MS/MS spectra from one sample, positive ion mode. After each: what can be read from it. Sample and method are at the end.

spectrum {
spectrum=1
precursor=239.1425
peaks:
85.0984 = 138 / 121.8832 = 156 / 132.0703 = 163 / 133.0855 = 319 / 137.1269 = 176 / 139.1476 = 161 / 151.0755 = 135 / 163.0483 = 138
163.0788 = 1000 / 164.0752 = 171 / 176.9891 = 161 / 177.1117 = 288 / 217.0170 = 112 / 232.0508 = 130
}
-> Formula: undetermined. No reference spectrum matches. Observed at 1.7 min.

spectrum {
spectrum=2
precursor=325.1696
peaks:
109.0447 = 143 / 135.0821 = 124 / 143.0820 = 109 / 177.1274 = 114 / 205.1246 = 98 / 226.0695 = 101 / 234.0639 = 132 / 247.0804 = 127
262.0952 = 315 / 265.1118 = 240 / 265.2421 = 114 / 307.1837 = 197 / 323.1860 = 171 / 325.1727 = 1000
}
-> Best ion formula, uncertain: C20H22FN2O+. Observed at 3.7 min.

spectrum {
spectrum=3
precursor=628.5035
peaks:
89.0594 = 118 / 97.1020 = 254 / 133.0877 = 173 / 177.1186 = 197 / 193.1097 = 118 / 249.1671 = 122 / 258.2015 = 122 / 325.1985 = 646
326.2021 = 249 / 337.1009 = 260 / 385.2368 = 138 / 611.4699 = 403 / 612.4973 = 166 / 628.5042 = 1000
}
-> Small ions: 97.1020 C7H13+, 89.0594 C4H9O2+. Possible markers: 89.0594 (polyethylene glycol unit). Formula: undetermined. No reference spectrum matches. Observed at 7.3 min.

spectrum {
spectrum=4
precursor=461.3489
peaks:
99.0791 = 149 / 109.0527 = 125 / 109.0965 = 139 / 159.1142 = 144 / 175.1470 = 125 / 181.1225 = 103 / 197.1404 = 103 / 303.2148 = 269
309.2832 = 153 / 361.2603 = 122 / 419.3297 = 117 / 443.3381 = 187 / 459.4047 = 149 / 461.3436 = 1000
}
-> Losses from the precursor: H2O to 443.3381. Formula: undetermined. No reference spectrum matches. Observed at 8.7 min.

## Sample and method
Source: Homo sapiens
MS platform: maXis
Preparation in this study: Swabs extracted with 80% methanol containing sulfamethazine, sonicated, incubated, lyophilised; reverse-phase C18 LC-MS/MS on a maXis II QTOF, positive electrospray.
Run details: method: reverse phase C18, positive ESI, maXis II; treatment: decomposition of donor body outdoors; clinical group: deceased; material: skin swab; extract: 80% methanol
Title: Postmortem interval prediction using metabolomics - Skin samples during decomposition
